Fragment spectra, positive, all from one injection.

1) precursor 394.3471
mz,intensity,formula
134.0989,5,
136.0703,2,
187.8549,1,
197.2001,2,
217.1021,2,
251.1748,4,
281.2070,4,
322.1769,3,
322.2533,33,C23H32N+ (loss of C5H12)
323.2544,7,
324.2333,3,
366.2892,3,
394.3452,100,precursor
Identity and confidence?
[M+H]+ of C28H43N; best candidate, uncertain: DODPA, CC(C)(C)CC(C)(C)c1ccc(Nc2ccc(C(C)(C)CC(C)(C)C)cc2)cc1. Class: Benzene and substituted derivatives. This scan alone may not settle the call. (p = 0.66). tR 544 s.
Chance of each structure for C28H43N [M+H]+: DODPA, CC(C)(C)CC(C)(C)c1ccc(Nc2ccc(C(C)(C)CC(C)(C)C)cc2)cc1: 0.66; CCC(C)CC(C)(C)c1ccc(Nc2ccc(C(C)(C)CC(C)(C)C)cc2)cc1: 0.06; other: 0.28

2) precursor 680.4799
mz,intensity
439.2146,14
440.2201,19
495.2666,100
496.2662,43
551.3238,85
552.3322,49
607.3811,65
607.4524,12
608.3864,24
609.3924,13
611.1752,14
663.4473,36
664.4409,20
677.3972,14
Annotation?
Ion formula probably C42H67NO4P+. tR 623 s.

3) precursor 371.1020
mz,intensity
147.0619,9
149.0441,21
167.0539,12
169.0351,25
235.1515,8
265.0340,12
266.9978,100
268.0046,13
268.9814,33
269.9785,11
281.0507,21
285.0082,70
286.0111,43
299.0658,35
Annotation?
Reads as siloxane background ion. (p = 0.95). tR 467 s.

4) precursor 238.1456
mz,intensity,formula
95.0726,8,
109.0618,5,
119.0872,9,
121.1065,8,
133.9653,6,
136.1108,17,C9H14N+ (loss of C4H6O3)
148.0781,11,
150.1345,6,
161.0644,6,
171.1023,6,C9H15O3+ (loss of C4H5N)
178.1223,100,C11H16NO+ (loss of C2H4O2)
179.0998,7,
179.1246,14,
192.0720,4,
Annotation?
C13H20NO3+; most likely C13H19NO3 as [M+H]+. No structure assigned. This scan alone may not settle the call. (p = 0.79). tR 277 s.

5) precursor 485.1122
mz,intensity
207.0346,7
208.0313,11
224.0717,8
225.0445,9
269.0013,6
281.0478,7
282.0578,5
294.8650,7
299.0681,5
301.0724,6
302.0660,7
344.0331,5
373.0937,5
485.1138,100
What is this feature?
Ion formula probably C23H21F3N2NaO3S+. Another ion of the same compound would help confirm this. (p = 0.67). tR 432 s.

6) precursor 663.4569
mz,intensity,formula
290.2059,7,
383.1342,5,
439.1965,16,
440.2025,10,
495.1642,7,
495.2652,100,C30H40O4P+ (loss of C12H24)
495.3241,10,
495.8790,5,
496.2724,27,
497.2761,5,
551.3292,60,C34H48O4P+ (loss of C8H16)
552.3334,14,
607.3940,20,C38H56O4P+ (loss of C4H8)
608.3861,10,
What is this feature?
Likely Tris(2,4-di-tert-butylphenyl)phosphate, CC(C)(C)c1ccc(OP(=O)(Oc2ccc(C(C)(C)C)cc2C(C)(C)C)Oc2ccc(C(C)(C)C)cc2C(C)(C)C)c(C(C)(C)C)c1 (C42H63O4P, [M+H]+). Class: Organic phosphoric acids and derivatives. (p = 0.80). tR 621 s.
Chance of each structure for C42H63O4P [M+H]+: Tris(2,4-di-tert-butylphenyl)phosphate, CC(C)(C)c1ccc(OP(=O)(Oc2ccc(C(C)(C)C)cc2C(C)(C)C)Oc2ccc(C(C)(C)C)cc2C(C)(C)C)c(C(C)(C)C)c1: 0.80; other: 0.20

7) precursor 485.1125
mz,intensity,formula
153.0193,5,C5H7F2OS+
175.0401,5,
207.0284,6,
209.0240,7,
223.0653,6,
225.0566,13,
227.0363,11,C8H10F3O2S+
281.0567,7,
283.0451,8,C14H7F3N2Na+
284.0470,4,
299.0785,8,
300.0706,8,
301.0595,12,
485.1119,100,precursor
Annotation?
Ion formula probably C23H21F3N2NaO3S+. Another ion of the same compound would help confirm this. (p = 0.73). tR 429 s.

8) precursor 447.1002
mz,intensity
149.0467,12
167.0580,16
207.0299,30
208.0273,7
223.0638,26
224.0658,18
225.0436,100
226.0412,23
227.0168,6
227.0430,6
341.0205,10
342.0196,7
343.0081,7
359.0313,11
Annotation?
Reads as siloxane background ion. (p = 0.95). tR 476 s.

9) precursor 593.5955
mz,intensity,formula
148.9211,10,
201.0654,12,
274.0790,9,
309.3282,47,C20H41N2+
310.3102,100,C20H40NO+
311.3062,29,C19H39N2O+
327.3338,50,
328.3389,10,
333.1317,11,
372.9915,15,
409.2041,12,
424.1499,14,
576.5745,18,C38H74NO2+ (loss of NH3)
581.3032,13,
Which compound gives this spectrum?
C38H77N2O2+; most likely C38H76N2O2 as [M+H]+. No structure assigned. (p = 0.82). tR 568 s.
Chance of each structure for C38H76N2O2 [M+H]+: CCCCCCCCCCCCCCCCCC(=O)NCCNC(=O)CCCCCCCCCCCCCCCCC: 0.44; CC(C)CCCCCCCCCCCCCCC(=O)NCCNC(=O)CCCCCCCCCCCCCCC(C)C: 0.05; other: 0.51

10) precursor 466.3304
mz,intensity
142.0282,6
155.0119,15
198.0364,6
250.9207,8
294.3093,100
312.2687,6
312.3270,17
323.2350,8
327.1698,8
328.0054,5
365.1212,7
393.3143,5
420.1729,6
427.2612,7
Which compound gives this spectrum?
C23H49NO6P+; most likely C23H48NO6P as [M+H]+. No structure assigned. tR 403 s.

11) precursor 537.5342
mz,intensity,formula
117.9615,6,
175.0126,6,
200.9191,8,
204.0572,6,
281.2951,11,C18H37N2+
282.2796,100,C18H36NO+
283.2851,30,
299.3036,9,C18H39N2O+
301.0102,5,
363.7795,6,
381.8120,10,
397.8036,6,
453.7808,6,
471.7816,6,
What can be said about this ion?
C34H69N2O2+; most likely C34H68N2O2 as [M+H]+. No structure assigned. (p = 0.75). tR 625 s.
Chance of each structure for C34H68N2O2 [M+H]+: N-[2-(hexadecanoylamino)ethyl]hexadecanamide, CCCCCCCCCCCCCCCC(=O)NCCNC(=O)CCCCCCCCCCCCCCC: 0.38; 2-hexyl-N-[2-(2-hexyldecanoylamino)ethyl]decanamide, CCCCCCCCC(CCCCCC)C(=O)NCCNC(=O)C(CCCCCC)CCCCCCCC: 0.04; other: 0.58

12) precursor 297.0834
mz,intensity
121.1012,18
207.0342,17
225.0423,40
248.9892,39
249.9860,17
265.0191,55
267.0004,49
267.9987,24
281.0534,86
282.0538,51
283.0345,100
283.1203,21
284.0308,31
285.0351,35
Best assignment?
Reads as siloxane background ion. (p = 0.95). tR 389 s.

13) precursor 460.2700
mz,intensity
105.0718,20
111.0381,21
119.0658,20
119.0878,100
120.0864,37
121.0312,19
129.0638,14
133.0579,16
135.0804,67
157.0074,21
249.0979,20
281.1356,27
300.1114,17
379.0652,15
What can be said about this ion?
Composition C26H38NO6+; not identified further. This scan alone may not settle the call. Some main peaks are unassigned, so the spectrum may be mixed. tR 325 s.

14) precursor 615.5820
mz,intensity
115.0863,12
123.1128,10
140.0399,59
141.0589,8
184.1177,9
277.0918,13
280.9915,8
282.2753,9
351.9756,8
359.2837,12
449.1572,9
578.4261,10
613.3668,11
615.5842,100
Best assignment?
Ion formula probably C38H76N2NaO2+. Another ion of the same compound would help confirm this. tR 571 s.

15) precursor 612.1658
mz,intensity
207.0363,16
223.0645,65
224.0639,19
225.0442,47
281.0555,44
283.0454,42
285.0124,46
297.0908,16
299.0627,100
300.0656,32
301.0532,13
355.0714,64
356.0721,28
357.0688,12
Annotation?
Reads as siloxane background ion. (p = 0.95). tR 536 s.

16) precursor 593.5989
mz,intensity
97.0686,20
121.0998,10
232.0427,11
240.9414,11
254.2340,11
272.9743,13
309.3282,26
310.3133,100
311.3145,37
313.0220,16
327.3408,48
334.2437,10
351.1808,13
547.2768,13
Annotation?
C38H77N2O2+; most likely C38H76N2O2 as [M+H]+. No structure assigned. Some main peaks are unassigned, so the spectrum may be mixed. tR 568 s.

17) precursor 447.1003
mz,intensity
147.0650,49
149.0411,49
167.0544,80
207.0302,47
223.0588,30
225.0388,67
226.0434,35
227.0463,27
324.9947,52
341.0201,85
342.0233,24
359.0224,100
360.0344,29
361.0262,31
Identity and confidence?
Reads as siloxane background ion. This scan alone may not settle the call. (p = 0.93). tR 480 s.

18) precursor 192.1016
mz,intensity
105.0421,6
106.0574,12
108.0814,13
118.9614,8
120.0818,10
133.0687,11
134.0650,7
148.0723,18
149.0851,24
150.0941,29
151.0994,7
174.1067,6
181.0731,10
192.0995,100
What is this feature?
Low-mass fragments fit 120.0818 C8H10N+, 108.0814 C7H10N+. No confident formula. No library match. tR 144 s.

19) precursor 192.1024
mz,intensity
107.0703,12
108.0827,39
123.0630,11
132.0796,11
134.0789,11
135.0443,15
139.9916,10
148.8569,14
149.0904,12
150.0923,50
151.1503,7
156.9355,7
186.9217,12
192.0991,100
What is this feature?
Neutral losses: C2H2O to 150.0923. Low-mass fragments fit 150.0923 C9H12NO+. No confident formula. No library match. tR 143 s.

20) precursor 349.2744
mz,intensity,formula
107.0830,4,
123.0851,7,
176.7827,4,
179.1442,100,C12H19O+ (loss of C10H18O2)
180.1495,19,
193.1545,7,
212.9788,6,
222.9096,5,
233.1505,7,
241.0138,6,
293.2140,10,
321.2115,5,
349.2741,34,precursor
What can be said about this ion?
Composition C22H37O3+; not identified further. This scan alone may not settle the call. (p = 0.95). tR 400 s.
Chance of each structure for C22H36O3 [M+H]+: CCCC=Cc1oc(CCCCCCCCCCC(=O)O)c(C)c1C: 0.15; 12,15-Epoxy-13,14-dimethyleicosa-10,12,14-trienoic acid, CCCCCc1oc(C=CCCCCCCCCC(=O)O)c(C)c1C: 0.10; 6,13-dihydroxy-19-methylhenicosa-7,9,11,17-tetraen-2-one, CCC(C)C=CCCCC(O)C=CC=CC=CC(O)CCCC(C)=O: 0.04; other: 0.71

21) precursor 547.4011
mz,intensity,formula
107.9623,8,
115.9648,7,
123.1145,6,
193.0143,72,C9H5O5+
276.1517,7,
305.1388,100,C17H21O5+
305.9860,6,
306.1447,35,
318.9985,5,
323.1499,10,C17H23O6+
323.9347,8,
378.9476,7,
406.8225,5,
545.3998,12,
Which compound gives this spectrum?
C33H55O6+; most likely C33H54O6 as [M+H]+. No structure assigned. Class: Benzene and substituted derivatives. (p = 0.95). tR 592 s.
Chance of each structure for C33H54O6 [M+H]+: Tris(2-ethylhexyl)trimellitate, CCCCC(CC)COC(=O)c1ccc(C(=O)OCC(CC)CCCC)c(C(=O)OCC(CC)CCCC)c1: 0.27; trioctyl benzene-1,2,4-tricarboxylate, CCCCCCCCOC(=O)c1ccc(C(=O)OCCCCCCCC)c(C(=O)OCCCCCCCC)c1: 0.19; tris(6-methylheptyl) benzene-1,2,4-tricarboxylate, CC(C)CCCCCOC(=O)c1ccc(C(=O)OCCCCCC(C)C)c(C(=O)OCCCCCC(C)C)c1: 0.05; trioctan-2-yl benzene-1,2,4-tricarboxylate, CCCCCCC(C)OC(=O)c1ccc(C(=O)OC(C)CCCCCC)c(C(=O)OC(C)CCCCCC)c1: 0.04; other: 0.45

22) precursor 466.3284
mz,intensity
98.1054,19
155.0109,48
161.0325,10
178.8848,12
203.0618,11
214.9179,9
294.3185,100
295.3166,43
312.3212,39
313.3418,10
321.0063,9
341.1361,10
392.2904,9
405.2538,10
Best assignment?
Composition C23H49NO6P+; not identified further. This scan alone may not settle the call. tR 402 s.

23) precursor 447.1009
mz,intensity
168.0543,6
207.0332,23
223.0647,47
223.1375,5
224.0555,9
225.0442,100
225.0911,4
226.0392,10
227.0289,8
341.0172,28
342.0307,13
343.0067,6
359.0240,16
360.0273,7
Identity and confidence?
Reads as siloxane background ion. (p = 0.95). tR 476 s.

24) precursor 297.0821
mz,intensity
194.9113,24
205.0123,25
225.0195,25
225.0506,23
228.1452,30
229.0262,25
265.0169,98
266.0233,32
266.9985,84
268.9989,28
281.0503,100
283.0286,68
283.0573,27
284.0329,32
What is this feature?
Reads as siloxane background ion. This scan alone may not settle the call. (p = 0.93). tR 390 s.

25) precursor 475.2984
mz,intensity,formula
153.0690,5,
185.0684,3,
203.1245,4,
240.2455,3,
251.0474,94,
252.0555,18,
253.0594,9,
281.8427,4,
307.1098,100,C16H20O4P+ (loss of C12H24)
307.1642,4,
308.1115,14,
363.1740,47,C20H28O4P+ (loss of C8H16)
364.1721,12,
419.2292,7,
Best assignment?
C28H44O4P+; most likely C28H43O4P as [M+H]+. No structure assigned. Class: Organic phosphoric acids and derivatives. (p = 0.88). tR 434 s.
Chance of each structure for C28H43O4P [M+H]+: bis(2,4-ditert-butylphenyl) hydrogen phosphate, CC(C)(C)c1ccc(OP(=O)(O)Oc2ccc(C(C)(C)C)cc2C(C)(C)C)c(C(C)(C)C)c1: 0.30; bis(2,6-ditert-butylphenyl) hydrogen phosphate, CC(C)(C)c1cccc(C(C)(C)C)c1OP(=O)(O)Oc1c(C(C)(C)C)cccc1C(C)(C)C: 0.07; CC(C)(C)CC(C)(C)c1ccc(OP(=O)(O)Oc2ccc(C(C)(C)CC(C)(C)C)cc2)cc1: 0.04; bis(3,5-ditert-butylphenyl) hydrogen phosphate, CC(C)(C)c1cc(OP(=O)(O)Oc2cc(C(C)(C)C)cc(C(C)(C)C)c2)cc(C(C)(C)C)c1: 0.03; other: 0.56

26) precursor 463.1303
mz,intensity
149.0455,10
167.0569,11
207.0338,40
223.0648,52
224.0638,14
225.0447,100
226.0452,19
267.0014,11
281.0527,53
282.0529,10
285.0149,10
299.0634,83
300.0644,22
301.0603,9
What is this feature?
No confident formula. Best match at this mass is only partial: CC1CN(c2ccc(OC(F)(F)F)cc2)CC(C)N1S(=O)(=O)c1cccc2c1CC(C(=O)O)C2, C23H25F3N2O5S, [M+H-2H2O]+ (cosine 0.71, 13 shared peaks). tR 431 s.

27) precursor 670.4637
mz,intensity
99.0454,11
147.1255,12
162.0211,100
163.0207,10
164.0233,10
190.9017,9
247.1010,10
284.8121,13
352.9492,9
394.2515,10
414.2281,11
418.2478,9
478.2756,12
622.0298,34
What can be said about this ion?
Low-mass fragments fit 147.1255 C5H15N4O+, 99.0454 C5H7O2+. No confident formula. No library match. tR 514 s.

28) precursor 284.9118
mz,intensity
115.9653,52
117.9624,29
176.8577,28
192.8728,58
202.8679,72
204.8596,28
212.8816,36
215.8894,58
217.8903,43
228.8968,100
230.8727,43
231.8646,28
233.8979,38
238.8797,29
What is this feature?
Reads as inorganic or metal-containing ion. This scan alone may not settle the call. (p = 0.78). tR 602 s.

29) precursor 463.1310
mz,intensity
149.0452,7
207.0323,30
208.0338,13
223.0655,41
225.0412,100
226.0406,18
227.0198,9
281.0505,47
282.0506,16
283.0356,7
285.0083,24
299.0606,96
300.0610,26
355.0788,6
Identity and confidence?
No confident formula. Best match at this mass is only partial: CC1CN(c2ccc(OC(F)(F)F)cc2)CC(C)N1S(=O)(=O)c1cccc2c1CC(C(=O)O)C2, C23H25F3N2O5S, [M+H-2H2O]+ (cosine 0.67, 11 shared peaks). tR 432 s.

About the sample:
Organism or sample type: Oculina patagonica
MS platform: maXis
Method: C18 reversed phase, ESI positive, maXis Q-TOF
Treatment: V. coralliilyticus alone in membrane
Material: coral tissue
Setting: 20 °C
Study: Metabolomes from O. patagonica - V. mediterranei - V. coralliilyticus co-cultures
Keywords: Coral, vibrio, Coral bleaching
